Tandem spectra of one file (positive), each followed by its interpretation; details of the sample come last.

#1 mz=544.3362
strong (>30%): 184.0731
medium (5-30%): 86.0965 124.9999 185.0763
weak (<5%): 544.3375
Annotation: Tentatively the lipid LPC 20:4 (C28H50NO7P, [M+H]+). Eluted at 8.6 min. Energy setting: 15.
Peak assignments: m/z 86.0965 C5H12N+; m/z 124.9999 C2H6O4P+; m/z 184.0731 C5H15NO4P+; m/z 544.3375 precursor

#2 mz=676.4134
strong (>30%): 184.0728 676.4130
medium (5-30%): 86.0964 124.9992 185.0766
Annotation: Likely the lipid PC 26:3;O2 (C34H62NO10P, [M+H]+). Eluted at 9.2 min. Energy setting: 15.
Peak assignments: m/z 86.0964 C5H12N+; m/z 124.9992 C2H6O4P+; m/z 184.0728 C5H15NO4P+; m/z 676.4130 precursor

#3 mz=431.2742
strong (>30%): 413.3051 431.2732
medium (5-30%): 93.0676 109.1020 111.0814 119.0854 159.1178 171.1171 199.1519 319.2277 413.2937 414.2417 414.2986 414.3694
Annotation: Not annotated. Eluted at 7.7 min. Energy setting: 15.

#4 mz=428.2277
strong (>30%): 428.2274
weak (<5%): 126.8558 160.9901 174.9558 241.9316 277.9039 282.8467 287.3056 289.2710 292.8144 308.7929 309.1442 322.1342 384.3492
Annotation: Reads as multiply charged ion. Another ion of the same compound would help confirm this. Eluted at 5.4 min. Energy setting: 15.

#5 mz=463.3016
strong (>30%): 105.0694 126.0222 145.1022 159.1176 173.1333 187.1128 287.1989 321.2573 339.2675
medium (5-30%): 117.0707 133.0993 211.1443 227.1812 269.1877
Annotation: Ion formula probably C27H43O6+. This scan alone may not settle the call. Eluted at 7.9 min. Energy setting: 15.

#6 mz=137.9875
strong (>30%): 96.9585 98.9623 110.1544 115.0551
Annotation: Reads as inorganic or metal-containing ion. This scan alone may not settle the call. Eluted at 5.8 min. Energy setting: 15.

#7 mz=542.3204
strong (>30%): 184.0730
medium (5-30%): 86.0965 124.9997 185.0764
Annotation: Composition C28H49NO7P+; not identified further. Class: Glycerophospholipids. Eluted at 8.2 min. Energy setting: 15.
Peak assignments: m/z 86.0965 C5H12N+; m/z 124.9997 C2H6O4P+; m/z 184.0730 C5H15NO4P+

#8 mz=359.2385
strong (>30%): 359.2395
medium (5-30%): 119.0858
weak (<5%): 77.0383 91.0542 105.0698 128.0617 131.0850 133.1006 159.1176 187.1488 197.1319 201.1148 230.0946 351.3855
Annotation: Composition C17H36NaO6+; not identified further. Another ion of the same compound would help confirm this. Eluted at 8.4 min. Energy setting: 15.

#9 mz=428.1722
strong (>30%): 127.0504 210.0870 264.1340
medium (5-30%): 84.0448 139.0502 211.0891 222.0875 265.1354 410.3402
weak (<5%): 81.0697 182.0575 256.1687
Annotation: Unassigned. Eluted at 7.8 min. Energy setting: 15.

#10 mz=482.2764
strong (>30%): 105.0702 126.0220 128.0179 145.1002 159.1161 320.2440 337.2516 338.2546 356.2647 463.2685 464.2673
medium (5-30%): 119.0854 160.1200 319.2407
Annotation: Mass differences fit H2O to 464.2673. Eluted at 6.6 min. Energy setting: 15.

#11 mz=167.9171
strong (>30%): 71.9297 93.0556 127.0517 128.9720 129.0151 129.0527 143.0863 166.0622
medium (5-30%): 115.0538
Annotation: Reads as inorganic or metal-containing ion. This scan alone may not settle the call. Eluted at 5.6 min. Energy setting: 15.

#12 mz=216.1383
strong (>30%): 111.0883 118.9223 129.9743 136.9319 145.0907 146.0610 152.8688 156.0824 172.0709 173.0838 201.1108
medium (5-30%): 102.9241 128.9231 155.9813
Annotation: Ion formula probably C14H18NO+. This scan alone may not settle the call. Some main peaks are unassigned, so the spectrum may be mixed. Eluted at 5.7 min. Energy setting: 15.

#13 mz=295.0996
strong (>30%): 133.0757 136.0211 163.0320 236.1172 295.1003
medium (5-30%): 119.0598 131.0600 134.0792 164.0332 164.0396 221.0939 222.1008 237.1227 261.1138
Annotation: Ion formula probably C16H15N4S+. Eluted at 8.3 min. Energy setting: 15.
Peak assignments: m/z 119.0598 C7H7N2+; m/z 131.0600 C8H7N2+; m/z 133.0757 C8H9N2+; m/z 136.0211 C7H6NS+; m/z 163.0320 C8H7N2S+; m/z 164.0396 C8H8N2S+•; m/z 221.0939 C14H11N3+•; m/z 236.1172 C15H14N3+ (loss of CHNS); m/z 261.1138 C16H13N4+ (loss of H2S); m/z 295.1003 precursor

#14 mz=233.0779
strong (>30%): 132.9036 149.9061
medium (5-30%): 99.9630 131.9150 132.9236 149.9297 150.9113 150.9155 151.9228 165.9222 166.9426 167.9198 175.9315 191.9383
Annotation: Reads as inorganic or metal-containing ion. This scan alone may not settle the call. Eluted at 5.8 min. Energy setting: 15.

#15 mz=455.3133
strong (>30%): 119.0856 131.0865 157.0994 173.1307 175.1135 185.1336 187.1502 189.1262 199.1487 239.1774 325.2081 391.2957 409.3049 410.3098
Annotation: Unassigned. Eluted at 8.0 min. Energy setting: 15.

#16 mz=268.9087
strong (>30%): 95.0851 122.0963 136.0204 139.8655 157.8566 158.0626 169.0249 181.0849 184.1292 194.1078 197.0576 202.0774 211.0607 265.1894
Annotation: Unknown. Eluted at 6.0 min. Energy setting: 15.

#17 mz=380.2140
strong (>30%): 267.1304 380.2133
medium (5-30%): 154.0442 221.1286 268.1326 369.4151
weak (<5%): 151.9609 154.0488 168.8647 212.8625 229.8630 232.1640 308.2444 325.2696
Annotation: Likely formula C17H31N3O5 ([M+Na]+, ion C17H31N3NaO5+). This scan alone may not settle the call. Eluted at 5.7 min. Energy setting: 15.
Peak assignments: m/z 154.0488 C7H8NO3+; m/z 267.1304 C11H20N2NaO4+; m/z 380.2133 precursor

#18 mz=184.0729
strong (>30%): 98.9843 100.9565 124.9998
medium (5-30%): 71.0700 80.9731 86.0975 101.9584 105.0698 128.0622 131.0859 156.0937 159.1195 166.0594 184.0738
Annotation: [M]+ of C5H15NO4P, probably Phosphocholine, C[N+](C)(C)CCOP(=O)([O-])O. This scan alone may not settle the call. Eluted at 8.6 min. Energy setting: 15.
Possible structures for C5H14NO4P [M]+ (probability): 87% Phosphocholine, C[N+](C)(C)CCOP(=O)([O-])O; 13% something else
Peak assignments: m/z 80.9731 H2O3P+; m/z 98.9843 H4O4P+ (loss of C5H11N); m/z 124.9998 C2H6O4P+ (loss of C3H9N); m/z 184.0738 precursor

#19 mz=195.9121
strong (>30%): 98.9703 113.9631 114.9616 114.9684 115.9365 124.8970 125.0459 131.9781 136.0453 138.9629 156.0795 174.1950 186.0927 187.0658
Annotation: Reads as inorganic or metal-containing ion. This scan alone may not settle the call. Eluted at 5.7 min. Energy setting: 15.

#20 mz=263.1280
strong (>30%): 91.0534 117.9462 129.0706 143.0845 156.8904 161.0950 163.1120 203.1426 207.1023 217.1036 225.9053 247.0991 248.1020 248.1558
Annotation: Not annotated. Eluted at 7.7 min. Energy setting: 15.

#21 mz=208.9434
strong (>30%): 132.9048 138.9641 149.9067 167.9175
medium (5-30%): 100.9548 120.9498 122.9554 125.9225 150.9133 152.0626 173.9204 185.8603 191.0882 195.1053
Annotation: Reads as inorganic or metal-containing ion. This scan alone may not settle the call. Eluted at 5.2 min. Energy setting: 15.

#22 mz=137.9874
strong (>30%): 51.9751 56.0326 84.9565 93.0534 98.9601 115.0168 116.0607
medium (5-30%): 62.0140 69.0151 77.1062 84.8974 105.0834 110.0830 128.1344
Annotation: Reads as inorganic or metal-containing ion. This scan alone may not settle the call. Eluted at 5.9 min. Energy setting: 15.

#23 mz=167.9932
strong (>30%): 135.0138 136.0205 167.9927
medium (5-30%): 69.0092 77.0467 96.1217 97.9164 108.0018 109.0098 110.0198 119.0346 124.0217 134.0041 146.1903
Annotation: Tentatively 2-Mercaptobenzothiazole, Sc1nc2ccccc2s1 (C7H5NS2, [M+H]+). Class: Benzothiazoles. Eluted at 6.5 min. Energy setting: 15.
Possible structures for C7H5NS2 [M+H]+ (probability): 58% 2-Mercaptobenzothiazole, Sc1nc2ccccc2s1; 42% something else
Peak assignments: m/z 108.0018 C6H4S+•; m/z 109.0098 C6H5S+ (loss of CHNS); m/z 124.0217 C6H6NS+ (loss of CS); m/z 135.0138 C7H5NS+•; m/z 136.0205 C7H6NS+ (loss of S); m/z 167.9927 precursor

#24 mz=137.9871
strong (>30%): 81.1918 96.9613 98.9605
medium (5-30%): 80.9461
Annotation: Reads as inorganic or metal-containing ion. This scan alone may not settle the call. Eluted at 5.4 min. Energy setting: 15.

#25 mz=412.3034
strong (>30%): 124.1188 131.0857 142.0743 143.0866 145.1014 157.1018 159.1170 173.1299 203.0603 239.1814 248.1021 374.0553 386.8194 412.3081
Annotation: Ion formula probably C23H42NO5+. Some main peaks are unassigned, so the spectrum may be mixed. Eluted at 7.5 min. Energy setting: 15.

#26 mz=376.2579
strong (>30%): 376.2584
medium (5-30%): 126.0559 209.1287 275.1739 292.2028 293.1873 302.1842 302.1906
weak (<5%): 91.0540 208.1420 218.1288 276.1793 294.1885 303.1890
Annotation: Ion formula probably C21H34N3O3+. Eluted at 7.9 min. Energy setting: 15.

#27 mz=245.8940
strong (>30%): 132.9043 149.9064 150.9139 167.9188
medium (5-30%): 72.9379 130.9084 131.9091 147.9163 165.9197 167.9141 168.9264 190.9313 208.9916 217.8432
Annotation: Reads as inorganic or metal-containing ion. Eluted at 5.6 min. Energy setting: 15.

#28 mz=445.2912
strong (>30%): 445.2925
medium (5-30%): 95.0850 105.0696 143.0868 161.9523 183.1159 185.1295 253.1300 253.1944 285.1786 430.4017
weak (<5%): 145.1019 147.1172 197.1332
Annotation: Ion formula probably C27H41O5+. Eluted at 7.9 min. Energy setting: 15.

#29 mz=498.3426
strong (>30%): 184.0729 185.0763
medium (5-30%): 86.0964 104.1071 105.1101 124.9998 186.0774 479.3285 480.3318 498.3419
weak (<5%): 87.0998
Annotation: Ion formula probably C24H51NO7P+. The selected precursor is its M+2 isotope peak. Eluted at 8.9 min. Energy setting: 15.

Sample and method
Mass spectrometer: Waters SYNAPT G2-S
